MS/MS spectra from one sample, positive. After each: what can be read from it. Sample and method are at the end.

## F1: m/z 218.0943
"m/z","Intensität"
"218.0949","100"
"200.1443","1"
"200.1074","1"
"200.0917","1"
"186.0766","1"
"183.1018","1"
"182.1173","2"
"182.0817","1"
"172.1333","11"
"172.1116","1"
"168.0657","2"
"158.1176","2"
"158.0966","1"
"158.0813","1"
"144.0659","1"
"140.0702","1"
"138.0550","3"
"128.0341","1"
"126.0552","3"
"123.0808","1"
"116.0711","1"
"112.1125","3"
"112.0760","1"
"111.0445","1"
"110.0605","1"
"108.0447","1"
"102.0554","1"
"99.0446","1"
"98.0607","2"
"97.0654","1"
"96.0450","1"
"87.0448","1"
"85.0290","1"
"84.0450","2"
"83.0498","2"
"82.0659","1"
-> Mass differences fit HCl to 182.1173. By mass alone: 158.1176 C8H16NO2+, 138.0550 C7H8NO2+, 126.0552 C6H8NO2+, 123.0808 C8H11O+, 116.0711 C5H10NO2+, 112.1125 C7H14N+, 111.0445 C6H7O2+, 102.0554 C4H8NO2+, 99.0446 C5H7O2+, 98.0607 C5H8NO+, 97.0654 C6H9O+, 96.0450 C5H6NO+, 84.0450 C4H6NO+, 83.0498 C5H7O+. Formula: undetermined. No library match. Retention time: 2.2 min.

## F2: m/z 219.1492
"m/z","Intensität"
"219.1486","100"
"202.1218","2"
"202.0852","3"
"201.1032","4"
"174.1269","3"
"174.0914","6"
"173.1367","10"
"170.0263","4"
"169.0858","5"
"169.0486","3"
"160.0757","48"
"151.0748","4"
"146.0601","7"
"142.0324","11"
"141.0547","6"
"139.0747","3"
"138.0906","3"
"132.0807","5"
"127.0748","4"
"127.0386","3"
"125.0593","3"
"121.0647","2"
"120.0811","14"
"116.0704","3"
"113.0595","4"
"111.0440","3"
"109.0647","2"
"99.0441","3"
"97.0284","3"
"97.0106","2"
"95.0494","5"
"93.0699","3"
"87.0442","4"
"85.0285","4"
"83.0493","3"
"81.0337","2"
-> Tentative composition C13H19N2O+. Retention time: 2.2 min.
Ranked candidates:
- Cinobufotenine, C[N+](C)(C)CCc1c[nH]c2ccc(O)cc12 as [M]+ 0.23
- N-despropyl ropinirole, CCCNCCc1cccc2c1CC(=O)N2 as [M+H]+ 0.07
- not listed 0.70
Annotated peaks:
- 81.0337 C5H5O+
- 83.0493 C5H7O+
- 93.0699 C7H9+
- 95.0494 C6H7O+
- 109.0647 C7H9O+
- 120.0811 C8H10N+ (C5H9NO lost)
- 121.0647 C8H9O+ (C5H10N2 lost)
- 132.0807 C9H10N+ (C4H9NO lost)
- 146.0601 C9H8NO+ (C4H11N lost)
- 160.0757 C10H10NO+ (C3H9N lost)
- 174.0914 C11H12NO+ (C2H7N lost)
- 219.1486 C13H19N2O+ precursor

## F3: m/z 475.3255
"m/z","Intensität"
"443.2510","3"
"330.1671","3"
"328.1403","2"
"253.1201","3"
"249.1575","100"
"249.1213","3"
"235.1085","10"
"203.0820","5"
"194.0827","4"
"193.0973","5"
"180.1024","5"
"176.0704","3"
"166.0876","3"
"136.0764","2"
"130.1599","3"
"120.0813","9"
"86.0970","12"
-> Tentative composition C24H44N4NaO4+. Another ion of the same compound would help confirm this. Retention time: 3.0 min.
Annotated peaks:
- 86.0970 C5H12N+
- 120.0813 C8H10N+
- 180.1024 C10H14NO2+
- 193.0973 C10H13N2O2+
- 203.0820 C11H11N2O2+
- 235.1085 C12H15N2O3+
- 249.1575 C12H22N2NaO2+

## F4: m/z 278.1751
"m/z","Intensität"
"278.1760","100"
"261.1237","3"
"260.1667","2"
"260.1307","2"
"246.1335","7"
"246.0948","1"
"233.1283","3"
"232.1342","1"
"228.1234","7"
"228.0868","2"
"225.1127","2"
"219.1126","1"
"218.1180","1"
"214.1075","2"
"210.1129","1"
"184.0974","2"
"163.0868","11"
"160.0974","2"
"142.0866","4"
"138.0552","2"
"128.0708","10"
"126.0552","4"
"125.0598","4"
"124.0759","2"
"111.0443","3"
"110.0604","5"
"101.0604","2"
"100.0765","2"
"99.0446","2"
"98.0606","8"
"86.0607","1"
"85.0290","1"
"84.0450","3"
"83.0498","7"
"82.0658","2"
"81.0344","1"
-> Composition C16H24NO3+; not identified further. Retention time: 2.1 min.
Annotated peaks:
- 81.0344 C5H5O+
- 82.0658 C5H8N+
- 83.0498 C5H7O+
- 84.0450 C4H6NO+
- 85.0290 C4H5O2+
- 86.0607 C4H8NO+
- 98.0606 C5H8NO+
- 99.0446 C5H7O2+
- 100.0765 C5H10NO+
- 101.0604 C5H9O2+
- 110.0604 C6H8NO+
- 111.0443 C6H7O2+
- 124.0759 C7H10NO+
- 125.0598 C7H9O2+
- 126.0552 C6H8NO2+
- 128.0708 C6H10NO2+
- 138.0552 C7H8NO2+
- 142.0866 C7H12NO2+
- 160.0974 C7H14NO3+
- 184.0974 C9H14NO3+ (C7H10 lost)
- 210.1129 C11H16NO3+ (C5H8 lost)
- 218.1180 C13H16NO2+ (C3H8O lost)
- 232.1342 C14H18NO2+ (C2H6O lost)
- 278.1760 C16H24NO3+ precursor

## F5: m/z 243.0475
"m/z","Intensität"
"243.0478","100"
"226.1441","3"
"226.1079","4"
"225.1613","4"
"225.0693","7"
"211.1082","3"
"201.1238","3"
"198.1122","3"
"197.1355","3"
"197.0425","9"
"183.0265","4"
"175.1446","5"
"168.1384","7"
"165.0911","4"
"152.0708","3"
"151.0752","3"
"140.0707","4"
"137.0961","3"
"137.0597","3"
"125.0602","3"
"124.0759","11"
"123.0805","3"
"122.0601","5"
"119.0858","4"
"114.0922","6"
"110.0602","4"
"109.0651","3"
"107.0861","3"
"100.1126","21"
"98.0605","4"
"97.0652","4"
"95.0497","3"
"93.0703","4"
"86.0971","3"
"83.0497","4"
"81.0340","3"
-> Mass differences fit CH2O2 to 197.0425, C2H4O2 to 183.0265. By mass alone: 122.0601 C7H8NO+, 83.0497 C5H7O+, 81.0340 C5H5O+. Formula: undetermined. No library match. Retention time: 2.3 min.

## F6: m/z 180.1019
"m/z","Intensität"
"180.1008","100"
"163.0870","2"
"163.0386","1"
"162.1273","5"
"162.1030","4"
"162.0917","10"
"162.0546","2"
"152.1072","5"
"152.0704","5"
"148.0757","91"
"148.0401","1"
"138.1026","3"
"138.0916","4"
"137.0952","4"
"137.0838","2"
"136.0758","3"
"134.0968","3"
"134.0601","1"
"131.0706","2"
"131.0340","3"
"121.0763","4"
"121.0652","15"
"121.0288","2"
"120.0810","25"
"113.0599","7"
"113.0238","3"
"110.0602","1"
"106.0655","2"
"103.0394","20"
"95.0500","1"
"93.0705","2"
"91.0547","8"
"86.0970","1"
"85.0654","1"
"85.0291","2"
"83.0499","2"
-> Mass differences fit H2O to 162.0917, CH4O to 148.0757, C2H4O2 to 120.0810. Formula candidates: C10H14NO2+ (64% of fragment height). If right, neutral C10H13NO2, [M+H]+. Under C10H14NO2+: fragment formulas: 162.0917 C10H12NO+, 152.1072 C9H14NO+, 152.0704 C8H10NO2+, 148.0757 C9H10NO+, 121.0652 C8H9O+, 120.0810 C8H10N+, 113.0599 C6H9O2+, 91.0547 C7H7+. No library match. Retention time: 1.8 min.

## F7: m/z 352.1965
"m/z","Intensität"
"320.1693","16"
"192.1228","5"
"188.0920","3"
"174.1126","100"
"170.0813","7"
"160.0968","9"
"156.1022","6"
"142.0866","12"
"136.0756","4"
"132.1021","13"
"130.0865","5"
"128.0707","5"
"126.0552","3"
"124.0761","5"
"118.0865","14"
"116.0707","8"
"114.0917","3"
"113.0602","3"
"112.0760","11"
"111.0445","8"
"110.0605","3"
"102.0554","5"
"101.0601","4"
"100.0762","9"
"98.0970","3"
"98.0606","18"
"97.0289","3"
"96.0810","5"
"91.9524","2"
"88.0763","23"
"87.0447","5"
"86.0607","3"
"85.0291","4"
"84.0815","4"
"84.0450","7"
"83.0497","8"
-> Formula candidates: C15H30NO8+ (91% of fragment height). Under C15H30NO8+: main product ions: 192.1228 C8H18NO4+, 174.1126 C8H16NO3+, 170.0813 C8H12NO3+, 160.0968 C7H14NO3+, 156.1022 C8H14NO2+, 111.0445 C6H7O2+, 87.0447 C4H7O2+, 85.0291 C4H5O2+, 83.0497 C5H7O+. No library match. Retention time: 1.4 min.

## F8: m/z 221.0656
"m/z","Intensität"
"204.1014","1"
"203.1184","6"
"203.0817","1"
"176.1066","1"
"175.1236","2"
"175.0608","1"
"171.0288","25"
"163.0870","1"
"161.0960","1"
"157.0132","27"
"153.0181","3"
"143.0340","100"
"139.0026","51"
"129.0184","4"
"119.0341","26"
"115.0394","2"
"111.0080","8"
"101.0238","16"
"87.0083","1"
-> Likely dimethyl citrate, COC(=O)CC(O)(CC(=O)O)C(=O)OC or a close isomer (C8H12O7, [M+H]+). Retention time: 2.4 min.
Ranked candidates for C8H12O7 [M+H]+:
- dimethyl citrate, COC(=O)CC(O)(CC(=O)O)C(=O)OC 0.32
- Citronensauredimethylester, COC(=O)CC(O)(CC(=O)OC)C(=O)O 0.25
- 3-methoxy-3-methoxycarbonylpentanedioic acid, COC(=O)C(CC(=O)O)(CC(=O)O)OC 0.05
- not listed 0.38
Annotated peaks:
- 101.0238 C4H5O3+
- 111.0080 C5H3O3+
- 119.0341 C4H7O4+
- 129.0184 C5H5O4+ (C3H8O3 lost)
- 143.0340 C6H7O4+ (C2H6O3 lost)
- 157.0132 C6H5O5+ (C2H8O2 lost)
- 171.0288 C7H7O5+ (CH6O2 lost)

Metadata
Source given for the study: environmental samples
Acquired on: Q Exactive
This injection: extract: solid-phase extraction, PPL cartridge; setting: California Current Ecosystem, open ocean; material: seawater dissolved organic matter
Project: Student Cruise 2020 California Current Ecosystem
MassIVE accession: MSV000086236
